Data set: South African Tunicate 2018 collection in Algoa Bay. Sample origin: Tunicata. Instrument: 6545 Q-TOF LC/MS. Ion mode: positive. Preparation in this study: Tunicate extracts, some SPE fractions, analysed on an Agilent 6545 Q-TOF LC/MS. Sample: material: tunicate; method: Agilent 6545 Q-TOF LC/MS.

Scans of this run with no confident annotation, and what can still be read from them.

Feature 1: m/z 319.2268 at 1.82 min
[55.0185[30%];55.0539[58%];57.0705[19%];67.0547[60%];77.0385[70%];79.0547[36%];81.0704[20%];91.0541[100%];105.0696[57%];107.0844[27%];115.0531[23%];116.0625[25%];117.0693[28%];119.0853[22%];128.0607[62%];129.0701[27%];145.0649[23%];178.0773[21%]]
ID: Ion C20H31O3+, likely [M+H]+ of C20H30O3; structure open. Confidence 0.83.
Peak assignments: 145.0649 C10H9O+; 129.0701 C10H9+; 119.0853 C9H11+; 117.0693 C9H9+; 116.0625 C9H8+•; 105.0696 C8H9+; 91.0541 C7H7+; 81.0704 C6H9+; 79.0547 C6H7+; 77.0385 C6H5+; 67.0547 C5H7+; 57.0705 C4H9+; 55.0539 C4H7+; 55.0185 C3H3O+

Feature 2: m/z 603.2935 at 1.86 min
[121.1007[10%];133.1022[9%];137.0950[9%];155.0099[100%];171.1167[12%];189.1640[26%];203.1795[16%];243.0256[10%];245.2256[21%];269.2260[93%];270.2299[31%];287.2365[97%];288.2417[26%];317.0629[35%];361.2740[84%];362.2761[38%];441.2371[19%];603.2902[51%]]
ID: Tentative composition C29H48O11P+. Confidence 0.73.
Peak assignments: 603.2902 C29H48O11P+ precursor; 361.2740 C23H37O3+; 317.0629 C9H18O10P+; 287.2365 C20H31O+; 269.2260 C20H29+; 245.2256 C18H29+; 243.0256 C6H12O8P+; 203.1795 C15H23+; 189.1640 C14H21+; 171.1167 C13H15+; 155.0099 C3H8O5P+; 137.0950 C9H13O+; 121.1007 C9H13+

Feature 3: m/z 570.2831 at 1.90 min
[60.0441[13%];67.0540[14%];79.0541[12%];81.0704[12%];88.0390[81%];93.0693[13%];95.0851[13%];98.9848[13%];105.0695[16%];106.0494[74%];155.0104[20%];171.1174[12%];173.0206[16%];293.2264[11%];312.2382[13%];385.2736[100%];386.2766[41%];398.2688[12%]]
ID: Likely the lipid LPS 22:6 (C28H44NO9P, [M+H]+). Confidence 0.77.
Peak assignments: 398.2688 C25H36NO3+; 385.2736 C25H37O3+; 293.2264 C22H29+; 173.0206 C3H10O6P+; 171.1174 C13H15+; 155.0104 C3H8O5P+; 106.0494 C3H8NO3+; 105.0695 C8H9+; 98.9848 H4O4P+; 95.0851 C7H11+; 93.0693 C7H9+; 88.0390 C3H6NO2+; 81.0704 C6H9+; 79.0541 C6H7+; 67.0540 C5H7+; 60.0441 C2H6NO+

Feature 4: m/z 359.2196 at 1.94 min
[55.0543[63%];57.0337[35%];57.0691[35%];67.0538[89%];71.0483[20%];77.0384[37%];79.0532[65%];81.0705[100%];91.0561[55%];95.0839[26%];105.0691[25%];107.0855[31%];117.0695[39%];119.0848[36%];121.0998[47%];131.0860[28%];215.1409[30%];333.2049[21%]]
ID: Tentative composition C20H32NaO4+. Confidence 0.81.
Peak assignments: 215.1409 C13H20NaO+; 131.0860 C10H11+; 119.0848 C9H11+; 117.0695 C9H9+; 107.0855 C8H11+; 105.0691 C8H9+; 81.0705 C6H9+; 79.0532 C6H7+; 77.0384 C6H5+; 71.0483 C4H7O+; 67.0538 C5H7+; 57.0691 C4H9+; 57.0337 C3H5O+; 55.0543 C4H7+
Candidates for C20H32O4 [M+Na]+, with the chance of each: Prostaglandin A1, CCCCCC(O)C=CC1C=CC(=O)C1CCCCCCC(=O)O 0.08; PGB1, CCCCCC(O)C=CC1=C(CCCCCCC(=O)O)C(=O)CC1 0.07; other 0.85

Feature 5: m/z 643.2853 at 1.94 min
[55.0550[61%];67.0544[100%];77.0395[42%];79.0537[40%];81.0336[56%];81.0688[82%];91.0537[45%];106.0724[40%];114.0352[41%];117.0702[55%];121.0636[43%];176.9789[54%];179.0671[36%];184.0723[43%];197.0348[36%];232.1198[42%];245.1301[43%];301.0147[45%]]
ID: Fragments with one fitting formula: 117.0702 C9H9+, 91.0537 C7H7+, 81.0336 C5H5O+, 79.0537 C6H7+, 67.0544 C5H7+, 55.0550 C4H7+. Often a marker: 91.0537 (benzyl or tropylium); isomers are possible.

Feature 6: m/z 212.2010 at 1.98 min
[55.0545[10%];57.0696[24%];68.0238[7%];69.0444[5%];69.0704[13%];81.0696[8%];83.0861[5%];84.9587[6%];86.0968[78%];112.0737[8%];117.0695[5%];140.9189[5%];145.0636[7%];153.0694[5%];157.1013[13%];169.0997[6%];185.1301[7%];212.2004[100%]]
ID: Ion C13H26NO+, likely [M+H]+ of C13H25NO; structure open. Confidence 0.72.
Peak assignments: 212.2004 C13H26NO+ precursor; 86.0968 C5H12N+; 83.0861 C6H11+; 81.0696 C6H9+; 69.0704 C5H9+; 57.0696 C4H9+; 55.0545 C4H7+

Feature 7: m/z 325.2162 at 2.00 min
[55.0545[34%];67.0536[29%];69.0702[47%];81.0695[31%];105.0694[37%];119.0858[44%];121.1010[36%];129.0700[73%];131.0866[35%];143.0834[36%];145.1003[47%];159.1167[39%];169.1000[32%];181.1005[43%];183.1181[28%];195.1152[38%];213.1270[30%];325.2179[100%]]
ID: Fragments with one fitting formula: 159.1167 C12H15+, 145.1003 C11H13+, 129.0700 C10H9+, 121.1010 C9H13+, 119.0858 C9H11+, 105.0694 C8H9+, 81.0695 C6H9+, 69.0702 C5H9+, 67.0536 C5H7+, 55.0545 C4H7+.

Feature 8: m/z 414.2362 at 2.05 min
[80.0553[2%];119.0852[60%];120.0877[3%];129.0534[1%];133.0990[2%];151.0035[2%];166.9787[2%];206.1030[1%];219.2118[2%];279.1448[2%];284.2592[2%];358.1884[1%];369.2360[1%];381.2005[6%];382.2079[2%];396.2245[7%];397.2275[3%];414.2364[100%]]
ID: Tentative composition C21H33N3NaO4+. Another ion of the same compound would help confirm this. Confidence 0.68.
Peak assignments: 414.2364 C21H33N3NaO4+ precursor; 396.2245 C21H31N3NaO3+; 119.0852 C9H11+

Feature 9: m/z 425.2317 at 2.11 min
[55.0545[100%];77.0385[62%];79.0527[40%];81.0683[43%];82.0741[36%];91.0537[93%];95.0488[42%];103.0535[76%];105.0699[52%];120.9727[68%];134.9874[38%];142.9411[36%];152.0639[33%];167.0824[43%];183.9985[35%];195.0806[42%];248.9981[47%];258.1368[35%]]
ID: Fragments with one fitting formula: 105.0699 C8H9+, 103.0535 C8H7+, 91.0537 C7H7+, 77.0385 C6H5+, 55.0545 C4H7+. Often a marker: 91.0537 (benzyl or tropylium); isomers are possible.

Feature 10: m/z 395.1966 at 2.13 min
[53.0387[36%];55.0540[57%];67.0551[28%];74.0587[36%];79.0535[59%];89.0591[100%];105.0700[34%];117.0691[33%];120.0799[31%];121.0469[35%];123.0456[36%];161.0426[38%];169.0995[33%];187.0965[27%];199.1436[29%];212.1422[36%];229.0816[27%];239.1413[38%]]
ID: Fragments with one fitting formula: 120.0799 C8H10N+, 117.0691 C9H9+, 105.0700 C8H9+, 89.0591 C4H9O2+, 79.0535 C6H7+, 55.0540 C4H7+, 53.0387 C4H5+. Often a marker: 120.0799 (phenylalanine immonium), 89.0591 (polyethylene glycol unit); isomers are possible.

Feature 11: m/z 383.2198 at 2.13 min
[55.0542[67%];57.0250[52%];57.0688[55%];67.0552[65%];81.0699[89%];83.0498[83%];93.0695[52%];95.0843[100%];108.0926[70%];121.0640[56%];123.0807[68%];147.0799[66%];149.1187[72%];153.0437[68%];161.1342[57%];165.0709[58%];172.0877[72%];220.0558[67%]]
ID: Ion C22H32NaO4+, likely [M+Na]+ of C22H32O4; structure open. Confidence 0.70.
Peak assignments: 172.0877 C12H12O+•; 147.0799 C10H11O+; 123.0807 C8H11O+; 121.0640 C8H9O+; 93.0695 C7H9+; 83.0498 C5H7O+; 81.0699 C6H9+; 67.0552 C5H7+; 55.0542 C4H7+

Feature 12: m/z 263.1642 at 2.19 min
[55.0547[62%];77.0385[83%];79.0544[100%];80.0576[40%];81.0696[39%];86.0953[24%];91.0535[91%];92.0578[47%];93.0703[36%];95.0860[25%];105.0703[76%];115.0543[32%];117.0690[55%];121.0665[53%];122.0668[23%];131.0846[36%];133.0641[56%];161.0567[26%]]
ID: Fragments with one fitting formula: 131.0846 C10H11+, 117.0690 C9H9+, 115.0543 C9H7+, 105.0703 C8H9+, 95.0860 C7H11+, 93.0703 C7H9+, 91.0535 C7H7+, 81.0696 C6H9+, 79.0544 C6H7+, 77.0385 C6H5+, 55.0547 C4H7+. Often a marker: 91.0535 (benzyl or tropylium); isomers are possible.

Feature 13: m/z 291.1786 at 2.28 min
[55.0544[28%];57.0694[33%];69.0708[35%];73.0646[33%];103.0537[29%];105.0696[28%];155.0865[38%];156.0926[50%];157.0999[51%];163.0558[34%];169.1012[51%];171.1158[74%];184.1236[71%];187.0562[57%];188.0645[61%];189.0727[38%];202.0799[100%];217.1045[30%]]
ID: Fragments with one fitting formula: 171.1158 C13H15+, 105.0696 C8H9+, 103.0537 C8H7+, 57.0694 C4H9+, 55.0544 C4H7+. Ranked ion formulas (unconfirmed): C18H27OS+ (71% of fragment height).

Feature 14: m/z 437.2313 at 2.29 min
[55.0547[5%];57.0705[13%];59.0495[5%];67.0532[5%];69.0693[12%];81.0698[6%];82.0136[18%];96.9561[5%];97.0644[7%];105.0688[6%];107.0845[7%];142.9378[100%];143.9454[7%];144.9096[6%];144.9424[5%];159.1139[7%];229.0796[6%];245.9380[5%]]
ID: Fragments with one fitting formula: 81.0698 C6H9+, 69.0693 C5H9+, 57.0705 C4H9+.

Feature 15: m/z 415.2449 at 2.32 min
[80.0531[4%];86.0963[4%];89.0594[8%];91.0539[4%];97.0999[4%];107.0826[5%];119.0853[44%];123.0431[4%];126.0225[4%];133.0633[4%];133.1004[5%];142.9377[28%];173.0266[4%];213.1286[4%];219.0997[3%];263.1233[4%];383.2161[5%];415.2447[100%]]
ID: Fragments with one fitting formula: 133.1004 C10H13+, 119.0853 C9H11+, 91.0539 C7H7+, 89.0594 C4H9O2+, 86.0963 C5H12N+. Often a marker: 89.0594 (polyethylene glycol unit); isomers are possible.

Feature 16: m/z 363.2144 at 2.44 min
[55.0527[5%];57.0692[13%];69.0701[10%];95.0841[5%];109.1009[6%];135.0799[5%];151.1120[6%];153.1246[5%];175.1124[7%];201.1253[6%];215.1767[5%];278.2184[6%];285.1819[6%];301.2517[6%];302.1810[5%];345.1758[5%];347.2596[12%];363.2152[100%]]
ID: Tentative composition C19H32NaO5+. Confidence 0.83.
Peak assignments: 363.2152 C19H32NaO5+ precursor; 285.1819 C17H26NaO2+; 201.1253 C12H18NaO+; 175.1124 C12H15O+; 153.1246 C8H18NaO+; 151.1120 C10H15O+; 135.0799 C9H11O+; 109.1009 C8H13+; 69.0701 C5H9+; 57.0692 C4H9+

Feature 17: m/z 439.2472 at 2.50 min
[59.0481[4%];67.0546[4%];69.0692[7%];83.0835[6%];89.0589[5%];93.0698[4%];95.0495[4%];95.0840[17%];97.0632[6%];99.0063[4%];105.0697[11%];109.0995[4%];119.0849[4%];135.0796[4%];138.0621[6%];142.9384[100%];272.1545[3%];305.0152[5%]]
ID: Tentative composition C27H35O5+. This scan alone may not settle the call. Some main peaks are unassigned, so the spectrum may be mixed.

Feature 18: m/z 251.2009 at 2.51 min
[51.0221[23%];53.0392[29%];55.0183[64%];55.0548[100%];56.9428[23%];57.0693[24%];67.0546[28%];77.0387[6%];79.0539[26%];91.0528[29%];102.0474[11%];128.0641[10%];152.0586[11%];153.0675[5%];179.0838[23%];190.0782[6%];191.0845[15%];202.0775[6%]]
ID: Tentative composition C16H27O2+. Confidence 0.88.
Peak assignments: 79.0539 C6H7+; 77.0387 C6H5+; 67.0546 C5H7+; 57.0693 C4H9+; 55.0548 C4H7+; 55.0183 C3H3O+; 53.0392 C4H5+; 51.0221 C4H3+

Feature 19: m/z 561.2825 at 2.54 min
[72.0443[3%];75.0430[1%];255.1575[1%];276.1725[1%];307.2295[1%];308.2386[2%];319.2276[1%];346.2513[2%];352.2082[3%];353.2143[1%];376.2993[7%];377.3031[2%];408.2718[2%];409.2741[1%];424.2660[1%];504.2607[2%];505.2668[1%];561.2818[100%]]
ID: Fragments with one fitting formula: 72.0443 C3H6NO+.

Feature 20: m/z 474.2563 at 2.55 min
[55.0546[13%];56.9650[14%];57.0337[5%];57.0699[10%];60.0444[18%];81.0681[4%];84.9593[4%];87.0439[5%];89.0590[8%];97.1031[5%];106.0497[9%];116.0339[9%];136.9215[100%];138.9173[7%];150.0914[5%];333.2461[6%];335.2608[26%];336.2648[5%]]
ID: Fragments with one fitting formula: 116.0339 C4H6NO3+, 106.0497 C3H8NO3+, 89.0590 C4H9O2+, 60.0444 C2H6NO+, 57.0699 C4H9+, 55.0546 C4H7+.

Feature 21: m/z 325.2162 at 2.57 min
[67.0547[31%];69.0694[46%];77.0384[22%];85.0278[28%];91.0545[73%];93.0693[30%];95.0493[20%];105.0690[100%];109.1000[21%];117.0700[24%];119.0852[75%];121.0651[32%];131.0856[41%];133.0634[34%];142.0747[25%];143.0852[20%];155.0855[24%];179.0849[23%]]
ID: Ion C22H29O2+, likely [M+H]+ of C22H28O2; structure open. Confidence 0.83.
Peak assignments: 179.0849 C14H11+; 155.0855 C12H11+; 143.0852 C11H11+; 131.0856 C10H11+; 121.0651 C8H9O+; 119.0852 C9H11+; 117.0700 C9H9+; 105.0690 C8H9+; 95.0493 C6H7O+; 93.0693 C7H9+; 91.0545 C7H7+; 85.0278 C4H5O2+; 77.0384 C6H5+; 69.0694 C5H9+; 67.0547 C5H7+
Candidates for C22H28O2 [M+H]+, with the chance of each: Etonogestrel, C#CC1(O)CCC2C3CCC4=CC(=O)CCC4C3C(=C)CC21CC 0.06; CCOC(=O)C=C(C)C=CC=C(C)C=Cc1c(C)ccc(C)c1C (in silico) 0.05; COc1cc(C)c(C=CC(C)=CC=CC(C)=CC(C)=O)c(C)c1C 0.04; other 0.85

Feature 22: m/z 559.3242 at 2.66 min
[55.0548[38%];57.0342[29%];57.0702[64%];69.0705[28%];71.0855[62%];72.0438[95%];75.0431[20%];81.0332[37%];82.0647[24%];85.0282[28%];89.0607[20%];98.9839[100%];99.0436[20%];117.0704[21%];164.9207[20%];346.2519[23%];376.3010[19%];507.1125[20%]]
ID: Fragments with one fitting formula: 117.0704 C9H9+, 85.0282 C4H5O2+, 82.0647 C5H8N+, 75.0431 C3H7O2+, 72.0438 C3H6NO+, 71.0855 C5H11+, 69.0705 C5H9+, 57.0702 C4H9+, 57.0342 C3H5O+, 55.0548 C4H7+.

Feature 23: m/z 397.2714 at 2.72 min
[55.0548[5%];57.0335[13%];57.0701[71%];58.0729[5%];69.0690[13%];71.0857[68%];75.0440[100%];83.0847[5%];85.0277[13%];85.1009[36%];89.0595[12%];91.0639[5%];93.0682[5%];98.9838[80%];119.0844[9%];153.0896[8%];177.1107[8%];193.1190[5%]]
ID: A weak lead: LPA O-16:0, C19H41O6P, [M+H]+. Confidence 0.51.
Peak assignments: 98.9838 H4O4P+; 89.0595 C4H9O2+; 85.1009 C6H13+; 85.0277 C4H5O2+; 83.0847 C6H11+; 75.0440 C3H7O2+; 71.0857 C5H11+; 69.0690 C5H9+; 57.0701 C4H9+; 57.0335 C3H5O+; 55.0548 C4H7+

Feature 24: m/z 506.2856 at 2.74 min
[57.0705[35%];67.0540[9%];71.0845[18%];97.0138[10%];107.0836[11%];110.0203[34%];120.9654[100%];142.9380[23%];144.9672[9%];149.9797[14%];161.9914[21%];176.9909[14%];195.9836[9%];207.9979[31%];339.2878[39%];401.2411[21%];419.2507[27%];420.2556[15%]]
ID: Composition C22H46NNaO8P+; not identified further. Likely class: Glycerophospholipids. This scan alone may not settle the call. Confidence 0.98.
Peak assignments: 401.2411 C19H39NaO5P+; 207.9979 C3H8NNaO6P+; 110.0203 C3H5NNaO2+; 97.0138 CH5O5+; 67.0540 C5H7+; 57.0705 C4H9+

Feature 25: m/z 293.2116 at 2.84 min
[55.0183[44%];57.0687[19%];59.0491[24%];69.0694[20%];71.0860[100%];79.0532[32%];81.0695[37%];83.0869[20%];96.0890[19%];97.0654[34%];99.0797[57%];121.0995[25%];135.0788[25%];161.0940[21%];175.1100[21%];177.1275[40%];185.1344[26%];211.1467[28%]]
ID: Fragments with one fitting formula: 97.0654 C6H9O+, 81.0695 C6H9+, 71.0860 C5H11+, 69.0694 C5H9+, 59.0491 C3H7O+, 55.0183 C3H3O+.
